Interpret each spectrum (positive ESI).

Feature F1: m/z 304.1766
245.1282	100	C14H17N2O2+ loss of CH5N3
304.1765	35	C15H22N5O2+ precursor
217.1333	20	C13H17N2O+ loss of C2H5N3O
287.1497	13	C15H19N4O2+ loss of NH3
244.1445	11	C14H18N3O+ loss of CH4N2O
120.0808	8	C8H10N+
98.0592	7	C5H8NO+
70.0647	5	C4H8N+
175.0861	4	C10H11N2O+
200.1056	4	C13H14NO+
60.0549	4
86.0974	4
97.0746	3
115.0866	3
259.1595	3
216.1498	3
172.1128	3
222.0326	3
130.0637	3
286.1375	2
243.9179	2
185.1022	2
134.0605	2
167.0929	2
246.1324	1
199.1211	1
105.0577	1
287.8579	1
ID: [M+H]+ of C15H21N5O2; probably N=C(N)NCCCC1NC(=O)C(Cc2ccccc2)NC1=O or a near isomer. Likely class: Carboxylic acids and derivatives. Estimated probability 0.74. tR 2.6 min.
Possible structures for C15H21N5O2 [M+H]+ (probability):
N=C(N)NCCCC1NC(=O)C(Cc2ccccc2)NC1=O (0.74)
not listed (0.26)

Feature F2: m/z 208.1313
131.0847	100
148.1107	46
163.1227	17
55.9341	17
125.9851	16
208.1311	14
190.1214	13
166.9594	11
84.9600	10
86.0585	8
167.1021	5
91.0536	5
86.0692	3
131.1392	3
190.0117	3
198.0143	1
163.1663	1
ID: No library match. No formula scored well. Losses from the precursor: H2O to 190.1214, C2H4O2 to 148.1107. By mass alone: 163.1227 C10H15N2+, 131.0847 C10H11+. tR 5.0 min.

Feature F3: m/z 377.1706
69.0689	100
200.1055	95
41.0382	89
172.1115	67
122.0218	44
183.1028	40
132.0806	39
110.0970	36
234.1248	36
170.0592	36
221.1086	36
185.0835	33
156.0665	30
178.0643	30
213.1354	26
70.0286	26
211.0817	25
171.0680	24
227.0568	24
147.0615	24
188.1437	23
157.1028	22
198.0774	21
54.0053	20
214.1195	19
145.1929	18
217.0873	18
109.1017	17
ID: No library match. No formula scored well. By mass alone: 172.1115 C12H14N+, 132.0806 C9H10N+, 110.0970 C7H12N+, 109.1017 C8H13+, 70.0286 C3H4NO+, 69.0689 C5H9+, 41.0382 C3H5+. tR 5.4 min.

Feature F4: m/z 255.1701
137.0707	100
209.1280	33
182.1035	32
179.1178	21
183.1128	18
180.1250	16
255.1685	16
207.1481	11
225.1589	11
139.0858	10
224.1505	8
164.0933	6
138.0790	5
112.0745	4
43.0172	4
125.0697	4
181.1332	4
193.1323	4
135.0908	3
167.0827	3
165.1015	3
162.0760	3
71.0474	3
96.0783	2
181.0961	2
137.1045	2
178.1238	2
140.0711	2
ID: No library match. Formula candidates: C13H23N2O3+ 0.68. Assuming C13H23N2O3+: assigned ions: 225.1589 C12H21N2O2+, 209.1280 C11H17N2O2+, 207.1481 C12H19N2O+, 183.1128 C9H15N2O2+, 179.1178 C10H15N2O+, 139.0858 C7H11N2O+, 137.0707 C7H9N2O+, 112.0745 C6H10NO+, 43.0172 C2H3O+. Losses from the precursor: CH2O to 225.1589, C2H6O to 209.1280. tR 6.0 min.

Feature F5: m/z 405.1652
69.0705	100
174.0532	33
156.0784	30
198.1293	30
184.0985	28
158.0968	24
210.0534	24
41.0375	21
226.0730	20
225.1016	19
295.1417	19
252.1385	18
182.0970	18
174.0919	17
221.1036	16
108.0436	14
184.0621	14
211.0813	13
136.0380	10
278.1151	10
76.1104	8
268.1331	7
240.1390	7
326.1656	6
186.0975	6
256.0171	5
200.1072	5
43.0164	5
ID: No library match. No formula scored well. Losses from the precursor: C6H12O6 to 225.1016. By mass alone: 158.0968 C11H12N+, 69.0705 C5H9+, 41.0375 C3H5+. tR 5.3 min.

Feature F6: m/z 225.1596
137.0708	100	C7H9N2O+ loss of C5H12O
68.0498	64	C4H6N+
163.0873	59
42.0335	54	C2H4N+
54.0336	51	C3H4N+
77.0389	47	C6H5+
159.0912	46	C10H11N2+ loss of C2H10O2
92.0565	41
67.0182	39	C4H3O+
55.0286	37	C2H3N2+
120.0798	35	C8H10N+
41.0388	33	C3H5+
70.0646	31	C4H8N+
67.0555	30
137.1062	29	C8H13N2+ loss of C4H8O2
136.0982	28	C8H12N2+•
147.0893	26
91.0546	24	C7H7+
160.0971	20
190.1199	19
149.1045	19
149.0699	18
81.0601	17
132.0791	15
118.0648	14	C8H8N+
81.0447	14	C4H5N2+
135.0905	13	C8H11N2+ loss of C4H10O2
111.0523	11
ID: Ion C12H21N2O2+, likely [M+H]+ of C12H20N2O2; structure open. This scan alone may not settle the call. Estimated probability 0.75. tR 5.3 min.

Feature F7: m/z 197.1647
121.0759	100
136.1004	94
80.0498	83	C5H6N+
81.0572	71
95.0607	58	C5H7N2+
41.0385	39	C3H5+
93.0448	28	C5H5N2+
94.0523	28	C5H6N2+•
82.0665	27
96.0801	25	C6H10N+
68.0487	18	C4H6N+
93.0685	17
122.0821	16
165.1396	14
69.0691	13	C5H9+
65.0381	13	C5H5+
81.0435	11	C4H5N2+
105.0688	11	C8H9+ loss of C3H12N2O
108.0811	10	C7H10N+ loss of C4H11NO
107.0581	10
82.0509	9
94.0778	9
67.0523	8
94.9846	8
179.1545	7	C11H19N2+ loss of H2O
55.0411	7
70.0647	6	C4H8N+
135.0945	3
ID: Ion C11H21N2O+, likely [M+H]+ of C11H20N2O; structure open. Estimated probability 0.96. tR 5.6 min.

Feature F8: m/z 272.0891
228.0988	100	C12H15NNaO2+ loss of CO2
272.0898	33	C13H15NNaO4+ precursor
186.0886	19	C10H13NNaO+ loss of C3H2O3
186.1354	4
228.1409	4
229.1959	3
255.1109	2
132.0589	2
239.9392	2
229.8048	2
ID: Best ion formula, uncertain: C13H15NNaO4+. Estimated probability 0.68. tR 5.5 min.

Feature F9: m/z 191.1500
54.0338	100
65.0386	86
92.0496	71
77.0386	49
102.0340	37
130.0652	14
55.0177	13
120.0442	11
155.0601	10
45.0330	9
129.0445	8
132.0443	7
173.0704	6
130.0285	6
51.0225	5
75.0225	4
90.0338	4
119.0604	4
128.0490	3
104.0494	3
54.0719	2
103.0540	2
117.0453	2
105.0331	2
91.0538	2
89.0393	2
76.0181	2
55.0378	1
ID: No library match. Formula candidates: C7H19N4O2+ 0.33. By mass alone: 54.0338 C3H4N+. tR 3.9 min.

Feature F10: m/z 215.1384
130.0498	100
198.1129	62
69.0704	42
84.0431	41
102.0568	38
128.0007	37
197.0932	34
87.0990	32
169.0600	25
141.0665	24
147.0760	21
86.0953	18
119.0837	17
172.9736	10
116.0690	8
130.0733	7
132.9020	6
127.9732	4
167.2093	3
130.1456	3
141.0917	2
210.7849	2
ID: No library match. No formula scored well. Losses from the precursor: NH3 to 198.1129, C5H8 to 147.0760, C5H7NO3 to 86.0953. By mass alone: 147.0760 C5H11N2O3+, 130.0498 C5H8NO3+, 86.0953 C5H12N+, 69.0704 C5H9+. Often a marker: 86.0953 (leucine or isoleucine immonium); isomers are possible. tR 3.0 min.

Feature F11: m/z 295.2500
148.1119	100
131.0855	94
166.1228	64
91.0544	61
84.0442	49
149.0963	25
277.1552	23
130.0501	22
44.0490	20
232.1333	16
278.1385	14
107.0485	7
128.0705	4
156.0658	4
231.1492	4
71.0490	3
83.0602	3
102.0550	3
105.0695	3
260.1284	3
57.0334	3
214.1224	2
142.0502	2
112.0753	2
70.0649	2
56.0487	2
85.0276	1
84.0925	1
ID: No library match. No formula scored well. By mass alone: 166.1228 C10H16NO+, 148.1119 C10H14N+, 91.0544 C7H7+, 84.0442 C4H6NO+, 44.0490 C2H6N+. Often a marker: 91.0544 (benzyl or tropylium), 84.0442 (glutamate or glutamine fragment); isomers are possible. tR 3.6 min.

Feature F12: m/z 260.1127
67.0540	100	C5H7+
41.0380	95	C3H5+
43.0175	60	C2H3O+
71.0488	45	C4H7O+
69.0331	41	C4H5O+
112.0392	32	C5H6NO2+
65.0381	25	C5H5+
95.0486	20	C6H7O+
57.0698	17	C4H9+
44.0494	13	C2H6N+
42.0335	13	C2H4N+
56.0484	12	C3H6N+
55.0531	10	C4H7+
100.0742	9
43.0528	8
82.0653	8	C5H8N+
45.0333	8	C2H5O+
58.0284	7	C2H4NO+
67.0179	7	C4H3O+
97.0289	6	C5H5O2+
86.0957	6	C5H12N+
69.0695	6	C5H9+
67.0059	6
129.0428	4
72.0798	4	C4H10N+
110.0575	4
53.0388	4
124.1098	4
ID: Best ion formula, uncertain: C11H18NO6+. Estimated probability 0.66. tR 2.7 min.

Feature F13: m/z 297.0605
55.0171	100	C3H3O+
43.0176	60	C2H3O+
167.0334	32	C8H7O4+
195.0285	29	C9H7O5+
71.0115	28	C3H3O2+
67.0163	28
83.0118	26	C4H3O2+
121.0269	22
122.0710	21
77.0380	21	C6H5+
169.0480	19	C8H9O4+
85.0272	17	C4H5O2+
110.0701	16
137.0217	15
57.0326	13	C3H5O+
141.0154	12
181.0461	12
120.0557	12	C8H8O+•
145.0264	11
150.0305	10
111.0090	10
122.0358	9
192.0411	9
109.0727	9
177.0526	9
139.0385	8	C7H7O3+
73.0277	8	C3H5O2+
103.0551	8
ID: Best ion formula, uncertain: C13H13O8+. Estimated probability 0.57. tR 2.5 min.
Possible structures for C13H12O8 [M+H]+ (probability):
CC(=O)Oc1cc(C(=O)O)cc(OC(C)=O)c1OC(C)=O (0.14)
not listed (0.86)

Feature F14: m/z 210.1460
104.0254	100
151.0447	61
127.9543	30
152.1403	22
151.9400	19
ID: The ion is C10H21NNaO2+. This ion alone may not settle the call. tR 5.7 min.

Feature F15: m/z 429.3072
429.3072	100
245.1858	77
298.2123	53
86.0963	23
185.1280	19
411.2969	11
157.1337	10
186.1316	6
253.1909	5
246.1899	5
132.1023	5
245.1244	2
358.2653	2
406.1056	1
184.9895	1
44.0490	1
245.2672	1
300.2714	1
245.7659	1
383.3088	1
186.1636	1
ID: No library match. Formula candidates: C21H41N4O5+ 0.42. Losses from the precursor: H2O to 411.2969. By mass alone: 157.1337 C8H17N2O+, 132.1023 C6H14NO2+, 86.0963 C5H12N+. Often a marker: 86.0963 (leucine or isoleucine immonium); isomers are possible. tR 6.5 min.

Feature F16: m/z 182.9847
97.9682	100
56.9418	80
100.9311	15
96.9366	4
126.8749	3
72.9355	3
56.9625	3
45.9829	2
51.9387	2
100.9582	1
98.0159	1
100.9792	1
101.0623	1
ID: Likely iron adduct ion: FeC5H7N2O2+. Estimated probability 0.81. tR 0.1 min.

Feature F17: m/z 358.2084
358.2086	100	C15H28N5O5+ precursor
134.0446	41	C4H8NO4+
114.1028	36	C5H12N3+
197.1293	26
86.0959	24	C5H12N+
200.0916	13	C9H14NO4+
129.0658	11	C5H9N2O2+
116.0327	9
316.1913	9
72.0802	8	C4H10N+
341.1785	8
300.0741	7
132.0298	5
88.0378	5
215.1367	5
180.0146	4
269.1921	4
97.0762	4	C5H9N2+
69.0675	3
182.0525	3
340.1532	3
223.0690	3
331.2149	3
245.1197	3
298.0595	2
326.1053	2
225.1724	2
72.0890	2
ID: [M+H]+ of C15H27N5O5; a weak lead is CC(C)CC(NC(=O)C1OC1C(=O)O)C(=O)NCCCCNC(=N)N or something close to it. Estimated probability 0.63. tR 3.0 min.
Possible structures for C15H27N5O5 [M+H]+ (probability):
CC(C)CC(NC(=O)C1OC1C(=O)O)C(=O)NCCCCNC(=N)N (0.63)
CC(C)CC(NC(=O)C1OC1C(=O)O)C(=O)N(CCCCN)C(=N)N (0.07)
CCC(C)C(NC(=O)C1OC1C(=O)O)C(=O)NCCCCNC(=N)N (in silico) (0.05)
CC(C)CC(NC(=O)C1OC1C(=O)O)C(=O)NCCCCN=CNN (0.04)
not listed (0.21)

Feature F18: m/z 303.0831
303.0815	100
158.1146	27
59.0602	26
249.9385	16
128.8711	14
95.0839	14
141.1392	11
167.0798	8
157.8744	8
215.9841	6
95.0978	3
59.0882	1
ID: The ion is C14H16NaO6+. This ion alone may not settle the call. tR 4.7 min.

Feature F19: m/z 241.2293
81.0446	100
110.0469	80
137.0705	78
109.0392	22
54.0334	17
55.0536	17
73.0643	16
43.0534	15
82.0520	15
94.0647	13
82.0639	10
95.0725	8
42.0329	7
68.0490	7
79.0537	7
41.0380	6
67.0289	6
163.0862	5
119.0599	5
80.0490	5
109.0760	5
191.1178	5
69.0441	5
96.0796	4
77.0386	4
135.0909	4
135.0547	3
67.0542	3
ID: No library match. No formula scored well. By mass alone: 41.0380 C3H5+. tR 5.6 min.

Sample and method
Organism: Aspergillus section Flavi
MS platform: Agilent Quadrupole Time-of-Flight LC/MS
Preparation in this study: Three-point inoculation on CYA, 7 days at 25 C in the dark; plugs extracted with isopropanol:ethyl acetate (1:3) with 1% formic acid, sonicated, dried, redissolved in methanol; Agilent QTOF LC-MS/MS, positive ESI.
Run details: time: 7 days; medium: Czapek yeast agar (CYA); material: agar culture plugs; extract: isopropanol:ethyl acetate (1:3) with 1% formic acid
Study: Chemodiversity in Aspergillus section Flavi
